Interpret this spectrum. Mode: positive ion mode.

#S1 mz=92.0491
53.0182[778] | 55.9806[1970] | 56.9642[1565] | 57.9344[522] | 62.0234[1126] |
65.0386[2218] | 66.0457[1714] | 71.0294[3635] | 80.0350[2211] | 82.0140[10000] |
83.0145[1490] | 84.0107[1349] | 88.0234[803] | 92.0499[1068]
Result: Composition C6H6N+; not identified further. Possibly formed in the source. Some main peaks are unassigned, so the spectrum may be mixed. tR 17.7 min.

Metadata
Organism or sample type: Pseudomonas fluorescens
MS platform: maXis
Preparation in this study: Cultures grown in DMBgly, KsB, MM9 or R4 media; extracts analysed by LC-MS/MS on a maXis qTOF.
Sample metadata: medium: DMBgly; strain: Pf0-1 LK194 Gac+
Study: Dataset Creation from GNPS Molcular Networking - Pseudomonas, streptomycetes, and Nocardia spp.
